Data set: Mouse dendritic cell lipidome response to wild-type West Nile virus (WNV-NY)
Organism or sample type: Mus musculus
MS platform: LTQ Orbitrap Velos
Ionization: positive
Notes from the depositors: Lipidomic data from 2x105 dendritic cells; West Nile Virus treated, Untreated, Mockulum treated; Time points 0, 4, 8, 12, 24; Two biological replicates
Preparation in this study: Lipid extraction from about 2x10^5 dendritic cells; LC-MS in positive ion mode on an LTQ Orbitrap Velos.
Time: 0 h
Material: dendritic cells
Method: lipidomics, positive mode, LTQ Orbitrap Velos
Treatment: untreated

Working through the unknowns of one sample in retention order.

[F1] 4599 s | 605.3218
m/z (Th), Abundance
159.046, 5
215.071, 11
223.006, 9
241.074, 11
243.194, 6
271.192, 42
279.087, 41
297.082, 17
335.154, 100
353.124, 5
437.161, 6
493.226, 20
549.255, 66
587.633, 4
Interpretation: Ion formula C33H51O6P2+; adduct and structure open. This scan alone may not settle the call.

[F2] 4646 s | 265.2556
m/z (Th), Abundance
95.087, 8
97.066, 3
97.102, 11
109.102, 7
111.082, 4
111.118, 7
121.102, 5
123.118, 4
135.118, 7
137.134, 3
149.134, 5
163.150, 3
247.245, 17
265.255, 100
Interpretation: Ion formula C18H33O+; adduct and structure open. Estimated probability 1.00.
Peaks: 265.255 = C18H33O+ precursor; 247.245 = C18H31+; 163.150 = C12H19+; 149.134 = C11H17+; 137.134 = C10H17+; 135.118 = C10H15+; 123.118 = C9H15+; 121.102 = C9H13+; 111.118 = C8H15+; 111.082 = C7H11O+; 109.102 = C8H13+; 97.102 = C7H13+; 97.066 = C6H9O+; 95.087 = C7H11+

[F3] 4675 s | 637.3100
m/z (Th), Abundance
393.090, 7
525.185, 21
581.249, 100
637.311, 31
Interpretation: Mass differences fit C4H8 to 581.249. Tentative formulas, best first: C29H49O15+ 0.32.

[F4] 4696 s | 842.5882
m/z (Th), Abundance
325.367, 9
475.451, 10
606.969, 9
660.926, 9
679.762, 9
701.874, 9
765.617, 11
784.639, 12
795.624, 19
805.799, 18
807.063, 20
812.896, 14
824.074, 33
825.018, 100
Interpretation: Best ion formula, uncertain: C50H76N5O6+. This ion alone may not settle the call.

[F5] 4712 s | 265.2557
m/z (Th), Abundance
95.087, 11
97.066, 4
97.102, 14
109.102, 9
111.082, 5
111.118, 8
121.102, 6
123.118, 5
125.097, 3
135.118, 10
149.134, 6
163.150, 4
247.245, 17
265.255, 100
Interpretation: Ion formula C18H33O+; adduct and structure open. Estimated probability 1.00.
Peaks: 265.255 = C18H33O+ precursor; 247.245 = C18H31+; 163.150 = C12H19+; 149.134 = C11H17+; 135.118 = C10H15+; 125.097 = C8H13O+; 123.118 = C9H15+; 121.102 = C9H13+; 111.118 = C8H15+; 111.082 = C7H11O+; 109.102 = C8H13+; 97.102 = C7H13+; 97.066 = C6H9O+; 95.087 = C7H11+

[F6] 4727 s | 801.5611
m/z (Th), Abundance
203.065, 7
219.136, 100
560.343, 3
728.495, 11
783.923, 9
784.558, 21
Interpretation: Likely Irganox 3114, CC(C)(C)c1cc(Cn2c(=O)n(Cc3cc(C(C)(C)C)c(O)c(C(C)(C)C)c3)c(=O)n(Cc3cc(C(C)(C)C)c(O)c(C(C)(C)C)c3)c2=O)cc(C(C)(C)C)c1O (C48H69N3O6, [M+NH4]+). This scan alone may not settle the call. Estimated probability 0.71.
Ranked candidates for C48H69N3O6 [M+NH4]+: 71% Irganox 3114, CC(C)(C)c1cc(Cn2c(=O)n(Cc3cc(C(C)(C)C)c(O)c(C(C)(C)C)c3)c(=O)n(Cc3cc(C(C)(C)C)c(O)c(C(C)(C)C)c3)c2=O)cc(C(C)(C)C)c1O; 29% something else
Peaks: 728.495 = C46H66NO6+; 219.136 = C9H19N2O4+

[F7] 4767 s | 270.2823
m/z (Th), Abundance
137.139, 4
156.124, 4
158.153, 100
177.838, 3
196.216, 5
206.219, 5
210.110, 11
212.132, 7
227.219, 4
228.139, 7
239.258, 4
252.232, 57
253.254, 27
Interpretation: Best ion formula, uncertain: C17H36NO+. This scan alone may not settle the call.

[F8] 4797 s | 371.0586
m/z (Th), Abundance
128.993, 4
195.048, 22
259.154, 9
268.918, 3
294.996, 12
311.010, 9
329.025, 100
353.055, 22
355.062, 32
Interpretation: Tentative formulas, best first: C14H15N2O8S+ 0.16.

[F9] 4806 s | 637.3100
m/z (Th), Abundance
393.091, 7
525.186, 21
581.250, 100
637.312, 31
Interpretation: Mass differences fit C4H8 to 581.250. Tentative formulas, best first: C29H49O15+ 0.30.

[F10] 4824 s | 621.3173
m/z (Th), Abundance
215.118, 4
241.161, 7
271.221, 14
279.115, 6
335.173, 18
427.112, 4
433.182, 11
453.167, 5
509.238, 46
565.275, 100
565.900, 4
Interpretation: Ion formula C33H51O7P2+; adduct and structure open. This scan alone may not settle the call.

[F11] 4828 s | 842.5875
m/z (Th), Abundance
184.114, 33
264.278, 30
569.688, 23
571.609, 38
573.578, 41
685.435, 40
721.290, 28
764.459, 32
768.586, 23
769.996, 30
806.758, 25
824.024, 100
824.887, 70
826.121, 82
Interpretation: Best ion formula, uncertain: C50H76N5O6+. This ion alone may not settle the call.

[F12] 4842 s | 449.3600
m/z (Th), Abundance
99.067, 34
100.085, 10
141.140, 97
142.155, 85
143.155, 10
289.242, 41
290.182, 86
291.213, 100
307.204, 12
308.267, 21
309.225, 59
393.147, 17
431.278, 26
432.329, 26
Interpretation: Small ions: 143.155 C8H19N2+, 141.140 C8H17N2+.

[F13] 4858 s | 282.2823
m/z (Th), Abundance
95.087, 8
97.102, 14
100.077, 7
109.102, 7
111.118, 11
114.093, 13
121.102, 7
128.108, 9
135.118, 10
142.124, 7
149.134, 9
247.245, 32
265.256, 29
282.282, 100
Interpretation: A weak lead: FA 18:1 amide, C18H35NO, [M+H]+. Estimated probability 0.53.
Peaks: 282.282 = C18H36NO+ precursor; 265.256 = C18H33O+; 247.245 = C18H31+; 149.134 = C11H17+; 142.124 = C8H16NO+; 135.118 = C10H15+; 128.108 = C7H14NO+; 121.102 = C9H13+; 114.093 = C6H12NO+; 111.118 = C8H15+; 109.102 = C8H13+; 100.077 = C5H10NO+; 97.102 = C7H13+; 95.087 = C7H11+

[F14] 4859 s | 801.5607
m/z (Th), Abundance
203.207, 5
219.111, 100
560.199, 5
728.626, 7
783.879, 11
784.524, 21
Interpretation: Tentatively Irganox 3114, CC(C)(C)c1cc(Cn2c(=O)n(Cc3cc(C(C)(C)C)c(O)c(C(C)(C)C)c3)c(=O)n(Cc3cc(C(C)(C)C)c(O)c(C(C)(C)C)c3)c2=O)cc(C(C)(C)C)c1O (C48H69N3O6, [M+NH4]+). This scan alone may not settle the call. Estimated probability 0.62.
Ranked candidates for C48H69N3O6 [M+NH4]+: 62% Irganox 3114, CC(C)(C)c1cc(Cn2c(=O)n(Cc3cc(C(C)(C)C)c(O)c(C(C)(C)C)c3)c(=O)n(Cc3cc(C(C)(C)C)c(O)c(C(C)(C)C)c3)c2=O)cc(C(C)(C)C)c1O; 38% something else
Peaks: 219.111 = C7H15N4O4+

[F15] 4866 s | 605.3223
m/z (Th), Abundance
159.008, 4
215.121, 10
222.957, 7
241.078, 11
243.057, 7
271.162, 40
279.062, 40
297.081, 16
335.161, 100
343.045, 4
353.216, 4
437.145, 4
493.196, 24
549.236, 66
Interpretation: Likely Bis (2,4-di-tert-butylphenyl) pentaerythritol diphosphite, CC(C)(C)c1ccc(OP2OCC3(CO2)COP(Oc2ccc(C(C)(C)C)cc2C(C)(C)C)OC3)c(C(C)(C)C)c1 (C33H50O6P2, [M+H]+). Class: Benzene and substituted derivatives. This scan alone may not settle the call. Estimated probability 0.73.
Ranked candidates for C33H50O6P2 [M+H]+: 73% Bis (2,4-di-tert-butylphenyl) pentaerythritol diphosphite, CC(C)(C)c1ccc(OP2OCC3(CO2)COP(Oc2ccc(C(C)(C)C)cc2C(C)(C)C)OC3)c(C(C)(C)C)c1; 27% something else
Peaks: 493.196 = C25H35O6P2+; 222.957 = C5H5O6P2+

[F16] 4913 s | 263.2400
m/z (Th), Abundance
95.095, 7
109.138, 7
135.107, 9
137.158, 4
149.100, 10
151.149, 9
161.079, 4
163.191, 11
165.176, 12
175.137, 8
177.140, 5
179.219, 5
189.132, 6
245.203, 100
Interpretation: Ion formula C18H31O+; adduct and structure open. This scan alone may not settle the call. Some main peaks are unassigned, so the spectrum may be mixed.

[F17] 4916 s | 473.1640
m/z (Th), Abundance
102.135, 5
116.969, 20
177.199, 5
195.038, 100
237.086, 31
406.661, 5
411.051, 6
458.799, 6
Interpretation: Tentative formulas, best first: C24H24F3N4OS+ 0.26.

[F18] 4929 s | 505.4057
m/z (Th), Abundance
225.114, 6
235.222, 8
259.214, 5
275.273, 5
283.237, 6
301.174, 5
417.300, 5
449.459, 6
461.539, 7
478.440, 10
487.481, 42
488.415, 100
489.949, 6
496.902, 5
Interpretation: Best ion formula, uncertain: C30H53N2O4+. This scan alone may not settle the call. Some main peaks are unassigned, so the spectrum may be mixed.

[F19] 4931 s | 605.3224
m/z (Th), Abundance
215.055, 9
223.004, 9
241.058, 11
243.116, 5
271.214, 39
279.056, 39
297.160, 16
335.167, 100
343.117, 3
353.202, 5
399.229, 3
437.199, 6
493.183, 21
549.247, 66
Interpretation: Likely Bis (2,4-di-tert-butylphenyl) pentaerythritol diphosphite, CC(C)(C)c1ccc(OP2OCC3(CO2)COP(Oc2ccc(C(C)(C)C)cc2C(C)(C)C)OC3)c(C(C)(C)C)c1 (C33H50O6P2, [M+H]+). Class: Benzene and substituted derivatives. This scan alone may not settle the call. Estimated probability 0.73.
Ranked candidates for C33H50O6P2 [M+H]+: 73% Bis (2,4-di-tert-butylphenyl) pentaerythritol diphosphite, CC(C)(C)c1ccc(OP2OCC3(CO2)COP(Oc2ccc(C(C)(C)C)cc2C(C)(C)C)OC3)c(C(C)(C)C)c1; 27% something else
Peaks: 279.056 = C10H17O5P2+; 243.116 = C12H20O3P+

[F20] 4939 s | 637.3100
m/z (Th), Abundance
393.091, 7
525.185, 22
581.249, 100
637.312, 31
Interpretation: Mass differences fit C4H8 to 581.249. Tentative formulas, best first: C29H49O15+ 0.32.

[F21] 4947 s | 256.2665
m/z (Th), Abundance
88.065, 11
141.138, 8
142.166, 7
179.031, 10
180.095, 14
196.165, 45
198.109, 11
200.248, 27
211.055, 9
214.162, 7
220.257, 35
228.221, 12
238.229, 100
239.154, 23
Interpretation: Best ion formula, uncertain: C16H34NO+. This scan alone may not settle the call. Some main peaks are unassigned, so the spectrum may be mixed.

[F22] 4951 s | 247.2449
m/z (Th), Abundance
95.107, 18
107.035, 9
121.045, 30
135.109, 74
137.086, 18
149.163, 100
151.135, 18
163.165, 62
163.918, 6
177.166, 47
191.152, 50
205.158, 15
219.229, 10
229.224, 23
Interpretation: Ion formula C18H31+; adduct and structure open. This scan alone may not settle the call. Some main peaks are unassigned, so the spectrum may be mixed.

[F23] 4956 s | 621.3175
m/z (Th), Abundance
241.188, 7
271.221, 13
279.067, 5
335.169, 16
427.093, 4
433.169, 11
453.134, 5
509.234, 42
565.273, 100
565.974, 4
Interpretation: Ion formula C33H51O7P2+; adduct and structure open. This scan alone may not settle the call.

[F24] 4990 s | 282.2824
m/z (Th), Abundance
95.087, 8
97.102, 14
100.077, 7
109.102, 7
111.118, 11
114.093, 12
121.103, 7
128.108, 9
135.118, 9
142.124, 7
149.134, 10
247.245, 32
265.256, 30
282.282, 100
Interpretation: A weak lead: FA 18:1 amide, C18H35NO, [M+H]+. Estimated probability 0.53.
Peaks: 282.282 = C18H36NO+ precursor; 265.256 = C18H33O+; 247.245 = C18H31+; 149.134 = C11H17+; 142.124 = C8H16NO+; 135.118 = C10H15+; 128.108 = C7H14NO+; 121.103 = C9H13+; 114.093 = C6H12NO+; 111.118 = C8H15+; 109.102 = C8H13+; 100.077 = C5H10NO+; 97.102 = C7H13+; 95.087 = C7H11+

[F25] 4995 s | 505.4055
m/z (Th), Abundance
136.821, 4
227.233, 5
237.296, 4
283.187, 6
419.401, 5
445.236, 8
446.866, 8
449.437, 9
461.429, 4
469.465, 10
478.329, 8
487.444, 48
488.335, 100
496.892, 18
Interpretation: Best ion formula, uncertain: C30H53N2O4+. This scan alone may not settle the call. Some main peaks are unassigned, so the spectrum may be mixed.

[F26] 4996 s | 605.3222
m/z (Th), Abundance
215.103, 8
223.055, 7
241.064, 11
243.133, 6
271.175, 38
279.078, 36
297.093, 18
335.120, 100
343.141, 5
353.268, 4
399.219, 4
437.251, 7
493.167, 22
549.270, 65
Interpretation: Likely Bis (2,4-di-tert-butylphenyl) pentaerythritol diphosphite, CC(C)(C)c1ccc(OP2OCC3(CO2)COP(Oc2ccc(C(C)(C)C)cc2C(C)(C)C)OC3)c(C(C)(C)C)c1 (C33H50O6P2, [M+H]+). This scan alone may not settle the call. Estimated probability 0.73.
Ranked candidates for C33H50O6P2 [M+H]+: 73% Bis (2,4-di-tert-butylphenyl) pentaerythritol diphosphite, CC(C)(C)c1ccc(OP2OCC3(CO2)COP(Oc2ccc(C(C)(C)C)cc2C(C)(C)C)OC3)c(C(C)(C)C)c1; 27% something else
Peaks: 335.120 = C14H25O5P2+

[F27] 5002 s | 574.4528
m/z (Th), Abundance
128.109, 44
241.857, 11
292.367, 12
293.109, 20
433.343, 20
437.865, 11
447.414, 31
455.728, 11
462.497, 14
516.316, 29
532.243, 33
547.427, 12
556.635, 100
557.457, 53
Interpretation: Best ion formula, uncertain: C35H60NO5+. This scan alone may not settle the call. Some main peaks are unassigned, so the spectrum may be mixed.

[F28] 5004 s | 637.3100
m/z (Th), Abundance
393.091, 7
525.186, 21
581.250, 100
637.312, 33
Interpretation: Mass differences fit C4H8 to 581.250. Tentative formulas, best first: C29H49O15+ 0.32.

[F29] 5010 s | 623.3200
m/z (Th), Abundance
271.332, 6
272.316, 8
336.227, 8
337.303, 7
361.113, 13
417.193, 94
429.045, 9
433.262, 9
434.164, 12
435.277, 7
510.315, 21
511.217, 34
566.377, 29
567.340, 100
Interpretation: Best ion formula, uncertain: C33H51O7P2+. The selected precursor is its M+2 isotope peak.
